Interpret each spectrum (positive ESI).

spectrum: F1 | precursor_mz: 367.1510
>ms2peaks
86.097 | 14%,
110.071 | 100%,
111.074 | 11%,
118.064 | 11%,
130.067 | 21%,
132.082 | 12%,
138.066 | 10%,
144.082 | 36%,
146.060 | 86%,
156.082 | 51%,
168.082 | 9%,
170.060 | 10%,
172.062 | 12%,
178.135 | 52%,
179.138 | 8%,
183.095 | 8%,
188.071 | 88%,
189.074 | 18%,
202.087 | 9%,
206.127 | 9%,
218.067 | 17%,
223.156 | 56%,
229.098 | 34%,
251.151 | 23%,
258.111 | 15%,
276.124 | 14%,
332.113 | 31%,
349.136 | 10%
Neutral losses: H2O + NH3 to 332.113. Main product ions: 229.098 C13H13N2O2+, 188.071 C11H10NO2+, 156.082 C11H10N+, 146.060 C9H8NO+. Ion formula C17H23N2O7+; adduct and structure open. (p = 0.98). RT = 112 s

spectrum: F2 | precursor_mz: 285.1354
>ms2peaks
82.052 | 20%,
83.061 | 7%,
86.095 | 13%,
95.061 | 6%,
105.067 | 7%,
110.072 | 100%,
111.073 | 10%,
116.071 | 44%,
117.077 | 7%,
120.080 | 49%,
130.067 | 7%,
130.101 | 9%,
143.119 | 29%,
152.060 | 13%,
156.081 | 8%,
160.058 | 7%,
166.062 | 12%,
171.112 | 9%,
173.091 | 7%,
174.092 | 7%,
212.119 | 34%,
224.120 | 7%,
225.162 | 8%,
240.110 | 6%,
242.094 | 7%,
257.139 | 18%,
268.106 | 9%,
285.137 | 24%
Assigned ions: 120.080 C8H10N+, 110.072 C5H8N3+. [M+H]+ of C15H16N4O2; a weak lead is CYCLO(-HIS-PHE), O=C1NC(Cc2cnc[nH]2)C(=O)NC1Cc1ccccc1 or something close to it. Class: Carboxylic acids and derivatives. (p = 0.58). RT = 112 s.
Ranked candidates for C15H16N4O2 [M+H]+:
  CYCLO(-HIS-PHE), O=C1NC(Cc2cnc[nH]2)C(=O)NC1Cc1ccccc1: 58%
  other: 42%

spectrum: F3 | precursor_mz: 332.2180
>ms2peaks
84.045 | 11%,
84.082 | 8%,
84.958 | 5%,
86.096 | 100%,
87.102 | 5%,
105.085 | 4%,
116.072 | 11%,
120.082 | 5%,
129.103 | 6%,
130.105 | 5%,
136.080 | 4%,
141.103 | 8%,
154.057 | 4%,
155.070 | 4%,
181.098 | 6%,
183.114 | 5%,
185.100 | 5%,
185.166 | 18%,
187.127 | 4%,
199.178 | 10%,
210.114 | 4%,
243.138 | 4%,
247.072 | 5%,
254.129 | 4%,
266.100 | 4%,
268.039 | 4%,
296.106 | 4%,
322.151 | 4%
Assigned ions: 181.098 C9H13N2O2+, 129.103 C6H13N2O+, 86.096 C5H12N+, 84.045 C4H6NO+. Likely formula C15H29N3O5 ([M+H]+, ion C15H30N3O5+). (p = 0.88). RT = 113 s.
Ranked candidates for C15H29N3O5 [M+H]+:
  Marimastat, CNC(=O)C(NC(=O)C(CC(C)C)C(O)C(=O)NO)C(C)(C)C: 35%
  Ile-Ile-Ser, CCC(C)C(N)C(=O)NC(C(=O)NC(CO)C(=O)O)C(C)CC: 9%
  Ile-Leu-Ser, CCC(C)C(N)C(=O)NC(CC(C)C)C(=O)NC(CO)C(=O)O: 8%
  Leu-Leu-Ser, CC(C)CC(N)C(=O)NC(CC(C)C)C(=O)NC(CO)C(=O)O: 8%
  Leu-Val-Thr, CC(C)CC(N)C(=O)NC(C(=O)NC(C(=O)O)C(C)O)C(C)C: 7%
  other: 33%

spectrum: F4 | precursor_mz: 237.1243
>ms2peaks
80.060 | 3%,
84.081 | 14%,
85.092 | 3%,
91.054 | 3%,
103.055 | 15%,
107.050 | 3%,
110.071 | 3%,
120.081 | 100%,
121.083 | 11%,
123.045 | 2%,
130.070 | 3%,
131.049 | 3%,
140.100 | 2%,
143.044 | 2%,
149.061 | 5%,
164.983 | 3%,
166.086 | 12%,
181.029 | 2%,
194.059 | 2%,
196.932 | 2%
Likely formula C12H16N2O3 ([M+H]+, ion C12H17N2O3+). Class: Carboxylic acids and derivatives. This scan alone may not settle the call. (p = 0.90). RT = 113 s.
Ranked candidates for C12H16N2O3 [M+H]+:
  Ala-phe, CC(N)C(=O)NC(Cc1ccccc1)C(=O)O: 15%
  other: 85%

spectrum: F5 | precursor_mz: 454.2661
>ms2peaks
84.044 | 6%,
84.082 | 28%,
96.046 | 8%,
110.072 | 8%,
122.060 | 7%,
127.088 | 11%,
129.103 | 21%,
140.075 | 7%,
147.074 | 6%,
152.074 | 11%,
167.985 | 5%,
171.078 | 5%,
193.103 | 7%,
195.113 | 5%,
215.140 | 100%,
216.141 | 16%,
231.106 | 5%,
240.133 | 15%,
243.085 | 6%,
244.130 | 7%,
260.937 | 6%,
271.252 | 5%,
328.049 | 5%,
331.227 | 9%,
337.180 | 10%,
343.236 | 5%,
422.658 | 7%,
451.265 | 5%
Likely formula C21H35N5O6 ([M+H]+, ion C21H36N5O6+). This scan alone may not settle the call. (p = 0.92). RT = 114 s.
Ranked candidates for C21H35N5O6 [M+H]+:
  CC(C)C(NC(=O)C1CCCN1C(=O)C(CCCCN)NC(=O)C1CCC(=O)N1)C(=O)O (in silico): 20%
  other: 80%

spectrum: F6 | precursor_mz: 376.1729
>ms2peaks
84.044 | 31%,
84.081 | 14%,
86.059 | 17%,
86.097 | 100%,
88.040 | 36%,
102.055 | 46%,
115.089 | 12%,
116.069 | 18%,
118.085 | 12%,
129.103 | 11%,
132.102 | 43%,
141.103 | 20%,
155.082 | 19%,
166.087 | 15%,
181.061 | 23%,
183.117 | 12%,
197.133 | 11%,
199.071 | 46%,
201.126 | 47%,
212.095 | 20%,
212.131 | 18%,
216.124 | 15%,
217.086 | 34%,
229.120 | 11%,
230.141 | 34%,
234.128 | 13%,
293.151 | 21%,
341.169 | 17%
Assigned ions: 217.086 C13H13O3+, 199.071 C8H11N2O4+, 132.102 C6H14NO2+, 102.055 C4H8NO2+, 88.040 C3H6NO2+, 86.097 C5H12N+. Best ion formula, uncertain: C15H26N3O8+. (p = 0.58). RT = 115 s.
Ranked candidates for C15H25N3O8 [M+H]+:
  Glu-Asp-Leu, CC(C)CC(NC(=O)C(CC(=O)O)NC(=O)C(N)CCC(=O)O)C(=O)O: 19%
  Glu-Asp-Ile, CCC(C)C(NC(=O)C(CC(=O)O)NC(=O)C(N)CCC(=O)O)C(=O)O: 8%
  Asp-Glu-Ile, CCC(C)C(NC(=O)C(CCC(=O)O)NC(=O)C(N)CC(=O)O)C(=O)O: 7%
  Asp-Glu-Leu, CC(C)CC(NC(=O)C(CCC(=O)O)NC(=O)C(N)CC(=O)O)C(=O)O: 5%
  Asp-Ile-Glu, CCC(C)C(NC(=O)C(N)CC(=O)O)C(=O)NC(CCC(=O)O)C(=O)O: 4%
  other: 57%

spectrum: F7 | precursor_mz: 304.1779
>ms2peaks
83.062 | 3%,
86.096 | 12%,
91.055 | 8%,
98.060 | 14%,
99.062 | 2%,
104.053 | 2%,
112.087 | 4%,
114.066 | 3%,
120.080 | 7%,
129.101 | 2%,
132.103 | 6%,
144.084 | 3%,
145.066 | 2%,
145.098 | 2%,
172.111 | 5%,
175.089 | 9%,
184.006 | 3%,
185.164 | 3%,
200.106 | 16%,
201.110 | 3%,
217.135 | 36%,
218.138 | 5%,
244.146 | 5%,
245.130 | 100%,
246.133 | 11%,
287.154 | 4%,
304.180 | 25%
Peaks explained: 245.130 C14H17N2O2+, 98.060 C5H8NO+, 86.096 C5H12N+. [M+H]+ of C15H21N5O2; probably N=C(N)NCCCC1NC(=O)C(Cc2ccccc2)NC1=O or a near isomer. Class: Carboxylic acids and derivatives. (p = 0.74). RT = 116 s.
Ranked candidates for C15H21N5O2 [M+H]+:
  N=C(N)NCCCC1NC(=O)C(Cc2ccccc2)NC1=O: 74%
  other: 26%

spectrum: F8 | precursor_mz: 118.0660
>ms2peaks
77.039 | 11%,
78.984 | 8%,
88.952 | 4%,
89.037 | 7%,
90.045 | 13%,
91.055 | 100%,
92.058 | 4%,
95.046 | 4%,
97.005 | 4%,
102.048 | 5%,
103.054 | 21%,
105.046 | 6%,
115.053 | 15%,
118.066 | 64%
Neutral losses: HCN to 91.055. Ion formula C8H8N+; adduct and structure open. This scan alone may not settle the call. (p = 0.91). RT = 118 s

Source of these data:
Sample origin: Prevotella sp. oral taxon 317
Acquired on: maXis
Preparation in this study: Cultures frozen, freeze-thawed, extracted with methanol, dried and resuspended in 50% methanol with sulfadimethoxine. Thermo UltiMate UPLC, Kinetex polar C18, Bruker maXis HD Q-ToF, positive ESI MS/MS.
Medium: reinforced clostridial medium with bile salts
Extract: methanol
Material: bacterial culture
Strain: Prevotella sp. F0108
Method: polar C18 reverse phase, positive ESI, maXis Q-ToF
Time: 72 h anaerobic incubation
Title: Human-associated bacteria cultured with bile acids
